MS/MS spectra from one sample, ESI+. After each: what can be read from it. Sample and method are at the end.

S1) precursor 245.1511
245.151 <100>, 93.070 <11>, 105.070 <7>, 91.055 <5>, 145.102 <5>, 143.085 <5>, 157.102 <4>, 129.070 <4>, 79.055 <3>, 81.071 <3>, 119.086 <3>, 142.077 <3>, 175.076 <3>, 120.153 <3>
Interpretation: Low-mass fragments fit 119.086 C9H11+, 105.070 C8H9+, 93.070 C7H9+, 91.055 C7H7+, 81.071 C6H9+. No formula scored well. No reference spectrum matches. CE 27.5.

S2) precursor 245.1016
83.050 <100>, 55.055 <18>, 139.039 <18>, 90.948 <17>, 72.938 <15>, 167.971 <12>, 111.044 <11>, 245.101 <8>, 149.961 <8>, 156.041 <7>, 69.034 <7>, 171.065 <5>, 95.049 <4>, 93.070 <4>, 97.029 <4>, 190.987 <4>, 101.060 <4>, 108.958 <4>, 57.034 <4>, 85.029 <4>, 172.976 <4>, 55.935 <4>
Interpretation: Best ion formula, uncertain: C11H17O6+. (p = 0.67). CE 27.5.
Fragment ions: m/z 245.101 C11H17O6+ precursor | m/z 171.065 C8H11O4+ | m/z 139.039 C7H7O3+ | m/z 111.044 C6H7O2+ | m/z 97.029 C5H5O2+ | m/z 95.049 C6H7O+ | m/z 93.070 C7H9+ | m/z 83.050 C5H7O+ | m/z 69.034 C4H5O+ | m/z 55.055 C4H7+

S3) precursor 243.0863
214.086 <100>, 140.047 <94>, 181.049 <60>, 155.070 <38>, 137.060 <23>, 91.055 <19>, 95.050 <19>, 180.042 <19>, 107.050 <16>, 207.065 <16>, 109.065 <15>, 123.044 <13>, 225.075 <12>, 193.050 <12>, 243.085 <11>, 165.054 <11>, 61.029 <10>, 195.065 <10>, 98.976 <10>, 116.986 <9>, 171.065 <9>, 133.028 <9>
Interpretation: C11H15O6+; most likely C11H14O6 as [M+H]+. No structure assigned. Likely class: Organooxygen compounds. (p = 0.96). CE 27.5.
Fragment ions: m/z 243.085 C11H15O6+ precursor | m/z 207.065 C11H11O4+ | m/z 195.065 C10H11O4+ | m/z 193.050 C10H9O4+ | m/z 181.049 C9H9O4+ | m/z 180.042 C9H8O4+• | m/z 171.065 C8H11O4+ | m/z 165.054 C9H9O3+ | m/z 155.070 C8H11O3+ | m/z 140.047 C7H8O3+• | m/z 137.060 C8H9O2+ | m/z 133.028 C8H5O2+ | m/z 123.044 C7H7O2+ | m/z 109.065 C7H9O+ | m/z 107.050 C7H7O+ | m/z 95.050 C6H7O+ | m/z 91.055 C7H7+ | m/z 61.029 C2H5O2+
Possible structures for C11H14O6 [M+H]+ (probability): 48% 2,3-dihydroxy-1-(4-hydroxy-3,5-dimethoxyphenyl)propan-1-one, COc1cc(C(=O)C(O)CO)cc(OC)c1O | 3% methyl 2-hydroxy-2-(4-hydroxy-3,5-dimethoxyphenyl)acetate, COC(=O)C(O)c1cc(OC)c(O)c(OC)c1 | 3% 3,3-dihydroxy-1-(4-hydroxy-3,5-dimethoxyphenyl)propan-1-one, COc1cc(C(=O)CC(O)O)cc(OC)c1O | 46% something else

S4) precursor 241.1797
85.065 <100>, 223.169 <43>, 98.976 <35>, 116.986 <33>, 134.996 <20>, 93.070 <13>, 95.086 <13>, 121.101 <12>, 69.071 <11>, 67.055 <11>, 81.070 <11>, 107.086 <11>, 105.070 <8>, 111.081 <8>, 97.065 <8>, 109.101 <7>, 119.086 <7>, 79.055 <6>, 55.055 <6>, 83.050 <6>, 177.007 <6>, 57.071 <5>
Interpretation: C14H25O3+; most likely C14H24O3 as [M+H]+. No structure assigned. (p = 0.72). CE 27.5.
Fragment ions: m/z 223.169 C14H23O2+ | m/z 121.101 C9H13+ | m/z 119.086 C9H11+ | m/z 111.081 C7H11O+ | m/z 109.101 C8H13+ | m/z 107.086 C8H11+ | m/z 105.070 C8H9+ | m/z 97.065 C6H9O+ | m/z 95.086 C7H11+ | m/z 93.070 C7H9+ | m/z 85.065 C5H9O+ | m/z 83.050 C5H7O+ | m/z 81.070 C6H9+ | m/z 79.055 C6H7+ | m/z 69.071 C5H9+ | m/z 67.055 C5H7+ | m/z 57.071 C4H9+ | m/z 55.055 C4H7+

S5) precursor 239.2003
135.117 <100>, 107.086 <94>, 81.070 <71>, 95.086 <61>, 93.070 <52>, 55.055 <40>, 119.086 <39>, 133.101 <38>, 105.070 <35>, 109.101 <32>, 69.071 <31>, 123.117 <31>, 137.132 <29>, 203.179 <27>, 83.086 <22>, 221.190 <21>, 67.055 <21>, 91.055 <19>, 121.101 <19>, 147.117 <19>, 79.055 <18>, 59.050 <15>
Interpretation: C15H27O2+; most likely C15H26O2 as [M+H]+. No structure assigned. (p = 0.74). CE 27.5.
Fragment ions: m/z 221.190 C15H25O+ | m/z 203.179 C15H23+ | m/z 137.132 C10H17+ | m/z 135.117 C10H15+ | m/z 123.117 C9H15+ | m/z 121.101 C9H13+ | m/z 119.086 C9H11+ | m/z 109.101 C8H13+ | m/z 107.086 C8H11+ | m/z 105.070 C8H9+ | m/z 95.086 C7H11+ | m/z 93.070 C7H9+ | m/z 91.055 C7H7+ | m/z 83.086 C6H11+ | m/z 81.070 C6H9+ | m/z 79.055 C6H7+ | m/z 69.071 C5H9+ | m/z 67.055 C5H7+ | m/z 59.050 C3H7O+ | m/z 55.055 C4H7+

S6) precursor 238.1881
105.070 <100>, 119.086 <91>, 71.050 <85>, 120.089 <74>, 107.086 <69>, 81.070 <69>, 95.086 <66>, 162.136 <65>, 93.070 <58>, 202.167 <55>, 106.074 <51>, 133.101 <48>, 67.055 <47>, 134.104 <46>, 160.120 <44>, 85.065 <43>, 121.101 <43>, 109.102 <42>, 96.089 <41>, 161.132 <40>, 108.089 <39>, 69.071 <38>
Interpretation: Neutral losses: 2 H2O to 202.167. Low-mass fragments fit 85.065 C5H9O+. No formula scored well. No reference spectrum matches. CE 27.5.

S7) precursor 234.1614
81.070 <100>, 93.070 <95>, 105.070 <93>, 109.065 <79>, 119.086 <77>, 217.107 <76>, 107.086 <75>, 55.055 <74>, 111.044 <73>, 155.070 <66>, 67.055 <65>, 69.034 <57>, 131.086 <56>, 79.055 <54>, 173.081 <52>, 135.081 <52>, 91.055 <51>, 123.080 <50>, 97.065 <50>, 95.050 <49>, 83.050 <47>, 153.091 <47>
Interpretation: Low-mass fragments fit 135.081 C9H11O+, 131.086 C10H11+, 123.080 C8H11O+, 119.086 C9H11+, 109.065 C7H9O+, 107.086 C8H11+, 105.070 C8H9+, 97.065 C6H9O+, 95.050 C6H7O+, 93.070 C7H9+, 91.055 C7H7+, 83.050 C5H7O+, 81.070 C6H9+, 79.055 C6H7+, 69.034 C4H5O+. No formula scored well. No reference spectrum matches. CE 27.5.

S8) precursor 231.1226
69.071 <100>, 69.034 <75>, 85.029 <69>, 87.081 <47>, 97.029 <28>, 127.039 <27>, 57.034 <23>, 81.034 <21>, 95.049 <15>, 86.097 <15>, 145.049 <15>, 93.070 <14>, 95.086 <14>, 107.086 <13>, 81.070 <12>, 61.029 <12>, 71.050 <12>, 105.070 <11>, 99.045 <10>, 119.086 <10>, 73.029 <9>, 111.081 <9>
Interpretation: Neutral losses: C6H10O5 to 69.071. Low-mass fragments fit 127.039 C6H7O3+, 111.081 C7H11O+, 107.086 C8H11+, 99.045 C5H7O2+, 97.029 C5H5O2+, 95.086 C7H11+, 95.049 C6H7O+, 93.070 C7H9+, 87.081 C5H11O+, 86.097 C5H12N+, 85.029 C4H5O2+, 81.070 C6H9+, 81.034 C5H5O+, 71.050 C4H7O+. No formula scored well. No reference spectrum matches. CE 27.5.

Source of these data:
Organism listed for the study: Illicium henryi
Acquired on: Q Exactive
Project: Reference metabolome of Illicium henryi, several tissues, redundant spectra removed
